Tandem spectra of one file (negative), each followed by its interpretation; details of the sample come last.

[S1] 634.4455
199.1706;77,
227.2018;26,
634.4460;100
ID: C33H65NO8P-; most likely C33H66NO8P as [M-H]-. No structure assigned. Class: Glycerophospholipids.
Fragment ions: 634.4460: precursor | 227.2018: C14H27O2- | 199.1706: C12H23O2-
Chance of each structure for C33H66NO8P [M-H]-: CCCCCCCCCCCCCC(=O)OC(COC(=O)CCCCCCCCCCC)COP(=O)(O)OCCN(C)C (in silico) 0.06 | CCCCCCCCCCCCCC(=O)OCC(COP(=O)(O)OCCN(C)C)OC(=O)CCCCCCCCCCC (in silico) 0.04 | other 0.90

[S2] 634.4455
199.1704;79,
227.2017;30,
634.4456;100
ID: C33H65NO8P-; most likely C33H66NO8P as [M-H]-. No structure assigned. Class: Glycerophospholipids.
Fragment ions: 634.4456: precursor | 227.2017: C14H27O2- | 199.1704: C12H23O2-
Chance of each structure for C33H66NO8P [M-H]-: CCCCCCCCCCCCCC(=O)OC(COC(=O)CCCCCCCCCCC)COP(=O)(O)OCCN(C)C (in silico) 0.06 | CCCCCCCCCCCCCC(=O)OCC(COP(=O)(O)OCCN(C)C)OC(=O)CCCCCCCCCCC (in silico) 0.04 | other 0.90

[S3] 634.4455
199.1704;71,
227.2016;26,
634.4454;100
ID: C33H65NO8P-; most likely C33H66NO8P as [M-H]-. No structure assigned. Class: Glycerophospholipids.
Fragment ions: 634.4454: precursor | 227.2016: C14H27O2- | 199.1704: C12H23O2-
Chance of each structure for C33H66NO8P [M-H]-: CCCCCCCCCCCCCC(=O)OC(COC(=O)CCCCCCCCCCC)COP(=O)(O)OCCN(C)C (in silico) 0.06 | CCCCCCCCCCCCCC(=O)OCC(COP(=O)(O)OCCN(C)C)OC(=O)CCCCCCCCCCC (in silico) 0.04 | other 0.90

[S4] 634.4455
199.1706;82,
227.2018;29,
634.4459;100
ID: C33H65NO8P-; most likely C33H66NO8P as [M-H]-. No structure assigned. Class: Glycerophospholipids.
Fragment ions: 634.4459: precursor | 227.2018: C14H27O2- | 199.1706: C12H23O2-
Chance of each structure for C33H66NO8P [M-H]-: CCCCCCCCCCCCCC(=O)OC(COC(=O)CCCCCCCCCCC)COP(=O)(O)OCCN(C)C (in silico) 0.06 | CCCCCCCCCCCCCC(=O)OCC(COP(=O)(O)OCCN(C)C)OC(=O)CCCCCCCCCCC (in silico) 0.04 | other 0.90

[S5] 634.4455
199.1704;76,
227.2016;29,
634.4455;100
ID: C33H65NO8P-; most likely C33H66NO8P as [M-H]-. No structure assigned. Class: Glycerophospholipids.
Fragment ions: 634.4455: precursor | 227.2016: C14H27O2- | 199.1704: C12H23O2-
Chance of each structure for C33H66NO8P [M-H]-: CCCCCCCCCCCCCC(=O)OC(COC(=O)CCCCCCCCCCC)COP(=O)(O)OCCN(C)C (in silico) 0.06 | CCCCCCCCCCCCCC(=O)OCC(COP(=O)(O)OCCN(C)C)OC(=O)CCCCCCCCCCC (in silico) 0.04 | other 0.90

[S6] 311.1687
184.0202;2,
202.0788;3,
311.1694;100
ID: The ion is C17H27O3S-. A better scan would help confirm this.

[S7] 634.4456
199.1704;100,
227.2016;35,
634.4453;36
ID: C33H65NO8P-; most likely C33H66NO8P as [M-H]-. No structure assigned. Class: Glycerophospholipids.
Fragment ions: 634.4453: precursor | 227.2016: C14H27O2- | 199.1704: C12H23O2-
Chance of each structure for C33H66NO8P [M-H]-: CCCCCCCCCCCCCC(=O)OC(COC(=O)CCCCCCCCCCC)COP(=O)(O)OCCN(C)C (in silico) 0.06 | CCCCCCCCCCCCCC(=O)OCC(COP(=O)(O)OCCN(C)C)OC(=O)CCCCCCCCCCC (in silico) 0.04 | other 0.90

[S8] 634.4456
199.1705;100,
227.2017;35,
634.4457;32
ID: C33H65NO8P-; most likely C33H66NO8P as [M-H]-. No structure assigned. Class: Glycerophospholipids.
Fragment ions: 634.4457: precursor | 227.2017: C14H27O2- | 199.1705: C12H23O2-
Chance of each structure for C33H66NO8P [M-H]-: CCCCCCCCCCCCCC(=O)OC(COC(=O)CCCCCCCCCCC)COP(=O)(O)OCCN(C)C (in silico) 0.06 | CCCCCCCCCCCCCC(=O)OCC(COP(=O)(O)OCCN(C)C)OC(=O)CCCCCCCCCCC (in silico) 0.04 | other 0.90

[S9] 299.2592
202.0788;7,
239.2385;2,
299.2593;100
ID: The ion is C18H35O3-.

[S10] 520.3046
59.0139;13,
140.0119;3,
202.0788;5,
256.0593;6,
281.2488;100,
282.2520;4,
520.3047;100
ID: C25H47NO8P-; most likely C25H48NO8P as [M-H]-. No structure assigned. Class: Glycerophospholipids.
Fragment ions: 520.3047: precursor | 281.2488: C18H33O2- | 256.0593: C7H15NO7P- | 59.0139: C2H3O2-

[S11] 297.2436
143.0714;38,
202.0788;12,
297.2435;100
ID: C18H33O3-; most likely C18H34O3 as [M-H]-. No structure assigned.
Fragment ions: 297.2435: precursor | 143.0714: C7H11O3-

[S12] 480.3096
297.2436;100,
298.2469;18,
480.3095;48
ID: Tentatively the lipid LPE 18:0 (C23H48NO7P, [M-H]-). A better scan would help confirm this.
Fragment ions: 480.3095: precursor | 297.2436: C18H33O3-

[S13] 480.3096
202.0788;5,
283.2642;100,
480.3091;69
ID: Tentatively the lipid LPE 18:0 (C23H48NO7P, [M-H]-). A better scan would help confirm this.
Fragment ions: 480.3091: precursor | 283.2642: C18H35O2-

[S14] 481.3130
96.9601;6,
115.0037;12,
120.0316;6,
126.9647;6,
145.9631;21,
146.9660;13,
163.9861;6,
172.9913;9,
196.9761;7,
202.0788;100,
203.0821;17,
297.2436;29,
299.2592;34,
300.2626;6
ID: Tentatively the lipid LPE 18:0 (C23H48NO7P, [M-H]-). The selected precursor is its M+1 isotope peak.

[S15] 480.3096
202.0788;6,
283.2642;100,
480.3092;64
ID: Tentatively the lipid LPE 18:0 (C23H48NO7P, [M-H]-). A better scan would help confirm this.
Fragment ions: 480.3092: precursor | 283.2642: C18H35O2-

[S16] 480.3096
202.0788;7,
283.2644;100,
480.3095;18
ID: Tentatively the lipid LPE 18:0 (C23H48NO7P, [M-H]-). A better scan would help confirm this.
Fragment ions: 480.3095: precursor | 283.2644: C18H35O2-

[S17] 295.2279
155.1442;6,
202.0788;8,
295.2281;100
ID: Ion formula probably C18H31O3-.

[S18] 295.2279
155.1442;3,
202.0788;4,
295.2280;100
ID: Ion formula probably C18H31O3-.

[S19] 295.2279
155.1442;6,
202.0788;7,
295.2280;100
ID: Ion formula probably C18H31O3-.

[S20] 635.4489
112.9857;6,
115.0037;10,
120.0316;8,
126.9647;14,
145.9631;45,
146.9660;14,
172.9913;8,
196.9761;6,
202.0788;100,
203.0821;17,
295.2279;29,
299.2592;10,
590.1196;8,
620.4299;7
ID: Likely the lipid PE 28:0 (C33H66NO8P, [M-H]-). The selected precursor is its M+1 isotope peak.

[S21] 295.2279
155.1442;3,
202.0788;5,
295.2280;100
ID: Ion formula probably C18H31O3-.

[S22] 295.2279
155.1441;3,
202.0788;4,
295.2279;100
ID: Ion formula probably C18H31O3-.

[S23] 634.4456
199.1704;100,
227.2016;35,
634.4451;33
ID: C33H65NO8P-; most likely C33H66NO8P as [M-H]-. No structure assigned. Class: Glycerophospholipids.
Fragment ions: 634.4451: precursor | 227.2016: C14H27O2- | 199.1704: C12H23O2-
Chance of each structure for C33H66NO8P [M-H]-: CCCCCCCCCCCCCC(=O)OC(COC(=O)CCCCCCCCCCC)COP(=O)(O)OCCN(C)C (in silico) 0.06 | CCCCCCCCCCCCCC(=O)OCC(COP(=O)(O)OCCN(C)C)OC(=O)CCCCCCCCCCC (in silico) 0.04 | other 0.90

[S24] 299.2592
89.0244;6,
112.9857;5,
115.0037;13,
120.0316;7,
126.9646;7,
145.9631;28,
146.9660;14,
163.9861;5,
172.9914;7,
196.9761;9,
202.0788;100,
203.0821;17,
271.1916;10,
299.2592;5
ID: Ion formula probably C18H35O3-. Some main peaks are unassigned, so the spectrum may be mixed.

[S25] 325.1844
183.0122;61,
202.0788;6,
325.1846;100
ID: C18H29O3S-; most likely C18H30O3S as [M-H]-. No structure assigned. Class: Benzene and substituted derivatives. A better scan would help confirm this.
Fragment ions: 325.1846: precursor | 183.0122: C8H7O3S-
Chance of each structure for C18H30O3S [M-H]-: 4-dodecan-3-ylbenzenesulfonic acid, CCCCCCCCCC(CC)c1ccc(S(=O)(=O)O)cc1 0.07 | Dodecylbenzenesulfonic acid, CCCCCCCCCCCCc1ccc(S(=O)(=O)O)cc1 0.06 | 2-dodecylbenzenesulfonic acid, CCCCCCCCCCCCc1ccccc1S(=O)(=O)O 0.05 | 4-dodecan-4-ylbenzenesulfonic acid, CCCCCCCCC(CCC)c1ccc(S(=O)(=O)O)cc1 0.03 | 4-dodecan-6-ylbenzenesulfonic acid, CCCCCCC(CCCCC)c1ccc(S(=O)(=O)O)cc1 0.03 | other 0.76

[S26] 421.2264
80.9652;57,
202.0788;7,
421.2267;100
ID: [M-H]- of C20H38O7S; best candidate, uncertain: Docusate, CCCCC(CC)COC(=O)CC(C(=O)OCC(CC)CCCC)S(=O)(=O)O. Class: Fatty Acyls. A better scan would help confirm this.
Fragment ions: 421.2267: precursor | 80.9652: HO3S-
Chance of each structure for C20H38O7S [M-H]-: Docusate, CCCCC(CC)COC(=O)CC(C(=O)OCC(CC)CCCC)S(=O)(=O)O 0.50 | 1,4-dioctoxy-1,4-dioxobutane-2-sulfonic acid, CCCCCCCCOC(=O)CC(C(=O)OCCCCCCCC)S(=O)(=O)O 0.05 | 1,4-di(octan-4-yloxy)-1,4-dioxobutane-2-sulfonic acid, CCCCC(CCC)OC(=O)CC(C(=O)OC(CCC)CCCC)S(=O)(=O)O 0.04 | 2,3-bis(2-ethylhexyl)-2-sulfobutanedioic acid, CCCCC(CC)CC(C(=O)O)C(CC(CC)CCCC)(C(=O)O)S(=O)(=O)O 0.04 | 1,4-di(octan-3-yloxy)-1,4-dioxobutane-2-sulfonic acid, CCCCCC(CC)OC(=O)CC(C(=O)OC(CC)CCCCC)S(=O)(=O)O 0.04 | other 0.33

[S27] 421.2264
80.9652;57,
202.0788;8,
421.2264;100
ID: [M-H]- of C20H38O7S; best candidate, uncertain: Docusate, CCCCC(CC)COC(=O)CC(C(=O)OCC(CC)CCCC)S(=O)(=O)O. Class: Fatty Acyls.
Fragment ions: 421.2264: precursor | 80.9652: HO3S-
Chance of each structure for C20H38O7S [M-H]-: Docusate, CCCCC(CC)COC(=O)CC(C(=O)OCC(CC)CCCC)S(=O)(=O)O 0.54 | 1,4-dioctoxy-1,4-dioxobutane-2-sulfonic acid, CCCCCCCCOC(=O)CC(C(=O)OCCCCCCCC)S(=O)(=O)O 0.06 | 1,4-di(octan-4-yloxy)-1,4-dioxobutane-2-sulfonic acid, CCCCC(CCC)OC(=O)CC(C(=O)OC(CCC)CCCC)S(=O)(=O)O 0.05 | 2,3-bis(2-ethylhexyl)-2-sulfobutanedioic acid, CCCCC(CC)CC(C(=O)O)C(CC(CC)CCCC)(C(=O)O)S(=O)(=O)O 0.04 | 1,4-di(octan-3-yloxy)-1,4-dioxobutane-2-sulfonic acid, CCCCCC(CC)OC(=O)CC(C(=O)OC(CC)CCCCC)S(=O)(=O)O 0.04 | other 0.27

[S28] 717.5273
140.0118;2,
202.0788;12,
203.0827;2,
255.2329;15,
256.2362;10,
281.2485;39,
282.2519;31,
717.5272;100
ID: Tentatively the lipid PE 34:1 (C39H76NO8P, [M-H]-). The selected precursor is its M+1 isotope peak.

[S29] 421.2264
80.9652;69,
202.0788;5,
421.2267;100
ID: [M-H]- of C20H38O7S; best candidate, uncertain: Docusate, CCCCC(CC)COC(=O)CC(C(=O)OCC(CC)CCCC)S(=O)(=O)O. Class: Fatty Acyls. A better scan would help confirm this.
Fragment ions: 421.2267: precursor | 80.9652: HO3S-
Chance of each structure for C20H38O7S [M-H]-: Docusate, CCCCC(CC)COC(=O)CC(C(=O)OCC(CC)CCCC)S(=O)(=O)O 0.50 | 1,4-dioctoxy-1,4-dioxobutane-2-sulfonic acid, CCCCCCCCOC(=O)CC(C(=O)OCCCCCCCC)S(=O)(=O)O 0.05 | 1,4-di(octan-4-yloxy)-1,4-dioxobutane-2-sulfonic acid, CCCCC(CCC)OC(=O)CC(C(=O)OC(CCC)CCCC)S(=O)(=O)O 0.04 | 2,3-bis(2-ethylhexyl)-2-sulfobutanedioic acid, CCCCC(CC)CC(C(=O)O)C(CC(CC)CCCC)(C(=O)O)S(=O)(=O)O 0.04 | 1,4-di(octan-3-yloxy)-1,4-dioxobutane-2-sulfonic acid, CCCCCC(CC)OC(=O)CC(C(=O)OC(CC)CCCCC)S(=O)(=O)O 0.04 | other 0.33
